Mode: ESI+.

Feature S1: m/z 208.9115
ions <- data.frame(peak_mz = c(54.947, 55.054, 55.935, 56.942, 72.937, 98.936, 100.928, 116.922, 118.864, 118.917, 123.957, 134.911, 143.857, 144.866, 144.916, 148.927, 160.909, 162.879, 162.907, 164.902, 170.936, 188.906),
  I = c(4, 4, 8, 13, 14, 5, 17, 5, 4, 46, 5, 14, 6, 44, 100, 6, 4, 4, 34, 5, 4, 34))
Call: Likely inorganic or metal-containing ion. Confidence 0.80.

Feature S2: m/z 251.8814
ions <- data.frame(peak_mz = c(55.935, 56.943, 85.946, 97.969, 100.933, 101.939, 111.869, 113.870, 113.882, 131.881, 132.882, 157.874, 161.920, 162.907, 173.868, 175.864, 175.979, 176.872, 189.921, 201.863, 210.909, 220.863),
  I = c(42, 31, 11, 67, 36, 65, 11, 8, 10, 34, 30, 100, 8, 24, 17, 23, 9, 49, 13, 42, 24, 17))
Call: Likely inorganic or metal-containing ion. Confidence 0.80.

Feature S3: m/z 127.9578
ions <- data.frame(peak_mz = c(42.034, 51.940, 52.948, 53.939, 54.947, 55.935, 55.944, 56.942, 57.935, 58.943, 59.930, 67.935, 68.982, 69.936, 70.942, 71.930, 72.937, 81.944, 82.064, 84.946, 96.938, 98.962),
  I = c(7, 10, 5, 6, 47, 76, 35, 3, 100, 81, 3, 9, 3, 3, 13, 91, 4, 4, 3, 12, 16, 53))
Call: Likely inorganic or metal-containing ion. Confidence 0.80.

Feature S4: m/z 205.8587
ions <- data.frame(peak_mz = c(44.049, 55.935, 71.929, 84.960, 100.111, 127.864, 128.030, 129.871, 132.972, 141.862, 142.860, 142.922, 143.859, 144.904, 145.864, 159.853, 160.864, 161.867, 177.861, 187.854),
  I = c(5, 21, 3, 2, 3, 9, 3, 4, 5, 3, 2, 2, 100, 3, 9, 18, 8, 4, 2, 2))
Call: Likely inorganic or metal-containing ion. Confidence 0.80.

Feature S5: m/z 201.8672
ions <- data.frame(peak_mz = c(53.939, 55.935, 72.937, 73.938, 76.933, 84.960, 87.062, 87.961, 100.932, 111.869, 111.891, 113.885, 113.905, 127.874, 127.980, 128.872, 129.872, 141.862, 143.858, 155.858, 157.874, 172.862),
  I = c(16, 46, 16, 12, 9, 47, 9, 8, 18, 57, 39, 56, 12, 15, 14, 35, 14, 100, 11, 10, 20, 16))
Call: Likely inorganic or metal-containing ion. Confidence 0.80.

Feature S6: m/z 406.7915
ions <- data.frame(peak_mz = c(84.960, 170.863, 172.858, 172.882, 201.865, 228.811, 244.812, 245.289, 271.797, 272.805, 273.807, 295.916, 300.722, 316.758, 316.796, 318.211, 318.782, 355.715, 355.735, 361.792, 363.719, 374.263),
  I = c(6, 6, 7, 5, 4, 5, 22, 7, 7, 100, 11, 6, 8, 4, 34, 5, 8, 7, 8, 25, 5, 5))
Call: Likely inorganic or metal-containing ion. Confidence 0.65.

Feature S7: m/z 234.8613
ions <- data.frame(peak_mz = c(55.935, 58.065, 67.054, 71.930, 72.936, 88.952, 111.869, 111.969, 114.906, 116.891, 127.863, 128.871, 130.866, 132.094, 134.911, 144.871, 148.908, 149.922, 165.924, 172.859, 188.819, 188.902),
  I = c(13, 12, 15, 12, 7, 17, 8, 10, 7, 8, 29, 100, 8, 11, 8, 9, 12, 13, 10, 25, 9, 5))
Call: Likely inorganic or metal-containing ion. Confidence 0.65.

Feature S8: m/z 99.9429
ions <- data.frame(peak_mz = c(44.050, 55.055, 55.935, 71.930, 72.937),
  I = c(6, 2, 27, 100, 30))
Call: Likely inorganic or metal-containing ion. Confidence 0.80.

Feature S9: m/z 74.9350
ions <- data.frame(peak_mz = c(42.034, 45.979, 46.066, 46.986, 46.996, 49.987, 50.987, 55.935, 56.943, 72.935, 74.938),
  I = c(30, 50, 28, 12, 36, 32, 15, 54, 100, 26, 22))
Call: Likely inorganic or metal-containing ion. Confidence 0.65.

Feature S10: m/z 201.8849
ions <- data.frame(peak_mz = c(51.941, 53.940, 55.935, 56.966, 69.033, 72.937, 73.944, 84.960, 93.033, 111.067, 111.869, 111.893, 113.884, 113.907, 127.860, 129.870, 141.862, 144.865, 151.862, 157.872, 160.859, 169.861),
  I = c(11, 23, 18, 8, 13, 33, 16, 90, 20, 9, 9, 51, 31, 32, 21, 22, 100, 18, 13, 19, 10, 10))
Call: Likely inorganic or metal-containing ion. Confidence 0.65.

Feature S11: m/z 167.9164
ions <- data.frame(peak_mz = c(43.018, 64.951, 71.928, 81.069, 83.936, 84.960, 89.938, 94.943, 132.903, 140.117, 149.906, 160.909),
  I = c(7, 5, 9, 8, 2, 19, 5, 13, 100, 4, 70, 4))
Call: Likely inorganic or metal-containing ion. Confidence 0.80.

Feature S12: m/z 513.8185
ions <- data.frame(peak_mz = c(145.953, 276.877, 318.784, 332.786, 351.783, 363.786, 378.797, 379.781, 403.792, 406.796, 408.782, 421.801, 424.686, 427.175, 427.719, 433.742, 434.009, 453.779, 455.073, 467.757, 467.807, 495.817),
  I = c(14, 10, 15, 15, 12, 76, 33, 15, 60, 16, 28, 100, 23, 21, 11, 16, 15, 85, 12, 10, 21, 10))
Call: Likely inorganic or metal-containing ion. Confidence 0.80.

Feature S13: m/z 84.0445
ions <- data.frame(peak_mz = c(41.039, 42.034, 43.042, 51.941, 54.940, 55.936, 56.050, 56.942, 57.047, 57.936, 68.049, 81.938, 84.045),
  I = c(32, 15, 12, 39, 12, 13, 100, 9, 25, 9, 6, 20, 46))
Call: Tentative composition C4H6NO+. This spectrum alone may not be enough to confirm it. Confidence 0.84.
Fragment ions: m/z 56.050 C3H6N+ loss of CO; m/z 42.034 C2H4N+ loss of C2H2O; m/z 41.039 C3H5+ loss of HNCO

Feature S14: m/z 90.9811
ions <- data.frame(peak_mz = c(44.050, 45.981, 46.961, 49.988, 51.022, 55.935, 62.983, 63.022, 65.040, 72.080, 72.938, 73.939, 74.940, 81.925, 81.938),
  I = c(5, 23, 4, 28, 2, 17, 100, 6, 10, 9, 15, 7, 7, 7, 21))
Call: Likely inorganic or metal-containing ion. Confidence 0.80.

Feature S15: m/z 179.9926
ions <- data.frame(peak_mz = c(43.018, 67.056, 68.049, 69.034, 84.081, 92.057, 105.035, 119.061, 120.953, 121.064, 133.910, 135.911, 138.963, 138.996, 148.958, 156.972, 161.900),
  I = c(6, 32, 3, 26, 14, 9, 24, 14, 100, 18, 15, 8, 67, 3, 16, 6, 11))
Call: Unassigned.

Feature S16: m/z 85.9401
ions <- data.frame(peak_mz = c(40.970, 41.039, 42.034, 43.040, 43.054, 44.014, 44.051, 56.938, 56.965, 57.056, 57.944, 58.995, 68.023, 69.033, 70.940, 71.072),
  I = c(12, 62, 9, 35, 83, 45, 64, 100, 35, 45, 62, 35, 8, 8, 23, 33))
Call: Not annotated.

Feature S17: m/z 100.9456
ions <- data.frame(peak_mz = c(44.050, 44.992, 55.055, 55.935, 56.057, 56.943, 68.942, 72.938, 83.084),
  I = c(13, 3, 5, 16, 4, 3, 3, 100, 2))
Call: Likely inorganic or metal-containing ion. Confidence 0.80.

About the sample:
Organism: Homo sapiens
Acquired on: 6545 Q-TOF LC/MS
Study: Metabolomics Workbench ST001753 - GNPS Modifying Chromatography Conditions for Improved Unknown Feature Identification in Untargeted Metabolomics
Tags: GNPS
MassIVE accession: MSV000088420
